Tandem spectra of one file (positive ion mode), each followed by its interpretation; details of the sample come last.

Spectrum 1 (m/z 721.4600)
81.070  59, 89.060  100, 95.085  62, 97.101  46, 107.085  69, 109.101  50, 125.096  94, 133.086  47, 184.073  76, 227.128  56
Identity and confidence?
By mass alone: 109.101 C8H13+, 107.085 C8H11+, 97.101 C7H13+, 95.085 C7H11+, 89.060 C4H9O2+, 81.070 C6H9+. Often a marker: 89.060 (polyethylene glycol unit); isomers are possible. Formula: undetermined. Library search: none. Elutes at 5.6 min.

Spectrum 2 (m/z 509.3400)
57.070  7 C4H9+, 81.070  8 C6H9+, 89.060  6, 95.085  6 C7H11+, 99.044  5 C5H7O2+, 107.085  6 C8H11+, 109.101  6 C8H13+, 127.112  6 C8H15O+, 193.122  5 C12H17O2+, 509.343  100 C27H50NaO7+ precursor
Best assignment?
Ion formula probably C27H50NaO7+. This ion alone may not settle the call. Confidence 0.62. Elutes at 5.7 min.

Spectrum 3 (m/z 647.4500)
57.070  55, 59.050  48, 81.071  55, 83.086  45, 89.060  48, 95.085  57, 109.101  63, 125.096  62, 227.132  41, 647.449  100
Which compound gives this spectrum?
By mass alone: 109.101 C8H13+, 95.085 C7H11+, 89.060 C4H9O2+, 83.086 C6H11+, 81.071 C6H9+, 59.050 C3H7O+, 57.070 C4H9+. Often a marker: 89.060 (polyethylene glycol unit); isomers are possible. Formula: undetermined. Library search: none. Elutes at 5.7 min.

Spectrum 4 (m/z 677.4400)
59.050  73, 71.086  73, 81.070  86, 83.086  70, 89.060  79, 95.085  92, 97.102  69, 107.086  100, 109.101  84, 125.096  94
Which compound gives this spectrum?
By mass alone: 109.101 C8H13+, 107.086 C8H11+, 97.102 C7H13+, 95.085 C7H11+, 89.060 C4H9O2+, 83.086 C6H11+, 81.070 C6H9+, 71.086 C5H11+, 59.050 C3H7O+. Often a marker: 89.060 (polyethylene glycol unit); isomers are possible. Formula: undetermined. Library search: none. Elutes at 5.6 min.

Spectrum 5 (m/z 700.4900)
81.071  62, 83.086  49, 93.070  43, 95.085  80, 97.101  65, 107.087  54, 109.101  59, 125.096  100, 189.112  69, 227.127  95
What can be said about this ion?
Ranked ion formulas (unconfirmed): C38H71NO8P+ (score 0.55, explains 96%). If right, neutral C38H70NO8P, [M+H]+. If C38H71NO8P+: main product ions: 227.127 C12H19O4+, 189.112 C9H17O4+, 109.101 C8H13+, 107.087 C8H11+, 97.101 C7H13+, 95.085 C7H11+, 93.070 C7H9+, 83.086 C6H11+, 81.071 C6H9+. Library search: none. Elutes at 5.6 min.

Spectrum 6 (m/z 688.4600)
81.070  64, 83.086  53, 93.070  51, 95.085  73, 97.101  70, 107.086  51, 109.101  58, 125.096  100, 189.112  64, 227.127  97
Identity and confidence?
By mass alone: 109.101 C8H13+, 107.086 C8H11+, 97.101 C7H13+, 95.085 C7H11+, 93.070 C7H9+, 83.086 C6H11+, 81.070 C6H9+. Ranked ion formulas (unconfirmed): C36H66NO11+ (score 0.10, explains 100%). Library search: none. Elutes at 5.5 min.

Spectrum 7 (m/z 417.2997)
71.086  5 C5H11+, 81.070  7 C6H9+, 83.085  6 C6H11+, 95.085  8 C7H11+, 97.102  5 C7H13+, 109.101  8 C8H13+, 165.052  13 C7H10NaO3+, 180.112  5, 399.286  7 C24H40NaO3+ (H2O lost), 417.298  100 C24H42NaO4+ precursor
Identity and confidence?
Likely formula C24H42O4 ([M+Na]+, ion C24H42NaO4+). Confidence 0.73. Elutes at 5.5 min.

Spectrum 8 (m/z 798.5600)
57.070  23 C4H9+, 71.086  24 C5H11+, 87.044  25 C4H7O2+, 89.060  92, 95.086  17 C7H11+, 125.096  18, 133.086  49, 177.113  21, 184.074  31 C5H15NO4P+, 283.262  100 C18H35O2+
What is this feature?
Likely the lipid PC 36:4;O (C44H80NO9P, [M+H]+). This scan alone may not settle the call. Confidence 0.85. Elutes at 5.6 min.

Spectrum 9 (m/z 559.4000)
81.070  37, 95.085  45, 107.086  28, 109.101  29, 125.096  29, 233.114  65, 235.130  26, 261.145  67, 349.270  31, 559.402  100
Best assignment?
By mass alone: 109.101 C8H13+, 107.086 C8H11+, 95.085 C7H11+, 81.070 C6H9+. Formula: undetermined. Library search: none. Elutes at 5.7 min.

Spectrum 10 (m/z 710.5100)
57.070  26 C4H9+, 71.086  24 C5H11+, 73.029  16 C3H5O2+, 81.070  22 C6H9+, 87.044  26 C4H7O2+, 89.060  100, 95.085  22 C7H11+, 133.086  42, 177.115  17, 283.262  16 C18H35O2+
What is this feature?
Likely the lipid PC O-30:2 (C38H74NO7P, [M+Na]+). This ion alone may not settle the call. Confidence 0.71. Elutes at 5.7 min.

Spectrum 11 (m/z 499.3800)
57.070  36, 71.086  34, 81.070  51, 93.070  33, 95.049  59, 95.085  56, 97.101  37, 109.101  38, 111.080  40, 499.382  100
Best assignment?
By mass alone: 109.101 C8H13+, 97.101 C7H13+, 95.085 C7H11+, 93.070 C7H9+, 81.070 C6H9+, 71.086 C5H11+, 57.070 C4H9+. Formula: undetermined. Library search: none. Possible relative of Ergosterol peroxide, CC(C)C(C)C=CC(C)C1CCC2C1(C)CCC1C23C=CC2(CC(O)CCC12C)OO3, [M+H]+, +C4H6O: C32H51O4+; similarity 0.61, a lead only. Elutes at 5.6 min.

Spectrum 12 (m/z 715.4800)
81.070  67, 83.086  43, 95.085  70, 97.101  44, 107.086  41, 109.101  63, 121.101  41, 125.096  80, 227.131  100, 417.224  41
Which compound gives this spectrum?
By mass alone: 121.101 C9H13+, 109.101 C8H13+, 107.086 C8H11+, 97.101 C7H13+, 95.085 C7H11+, 83.086 C6H11+, 81.070 C6H9+. Formula: undetermined. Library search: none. Elutes at 5.6 min.

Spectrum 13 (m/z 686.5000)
57.070  55 C4H9+, 71.086  53 C5H11+, 73.029  100 C3H5O2+, 81.070  62 C6H9+, 89.060  71 C4H9O2+, 95.085  61 C7H11+, 107.085  48 C8H11+, 109.101  45 C8H13+, 125.096  66, 227.131  48 C15H17NO+•
Annotation?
Composition C34H72NO12+; not identified further. Class: Carboxylic acids and derivatives. This scan alone may not settle the call. Confidence 0.97. Elutes at 5.6 min.

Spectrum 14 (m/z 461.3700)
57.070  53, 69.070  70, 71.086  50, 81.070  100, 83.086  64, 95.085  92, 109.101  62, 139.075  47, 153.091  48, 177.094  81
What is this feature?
By mass alone: 109.101 C8H13+, 95.085 C7H11+, 83.086 C6H11+, 81.070 C6H9+, 71.086 C5H11+, 69.070 C5H9+, 57.070 C4H9+. Formula: undetermined. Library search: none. Elutes at 5.6 min.

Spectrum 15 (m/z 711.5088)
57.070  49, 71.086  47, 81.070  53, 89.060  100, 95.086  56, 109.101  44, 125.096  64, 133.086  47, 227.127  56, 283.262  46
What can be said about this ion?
By mass alone: 109.101 C8H13+, 95.086 C7H11+, 89.060 C4H9O2+, 81.070 C6H9+, 71.086 C5H11+, 57.070 C4H9+. Often a marker: 89.060 (polyethylene glycol unit); isomers are possible. Formula: undetermined. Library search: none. Elutes at 5.7 min.

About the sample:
Sample origin: Homo sapiens
Mass spectrometer: Q Exactive
Preparation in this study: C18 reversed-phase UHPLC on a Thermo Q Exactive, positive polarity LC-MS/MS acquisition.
Method: C18 RP-UHPLC, positive mode, Q Exactive
Material: feces
Data set: ONR HumanStudy
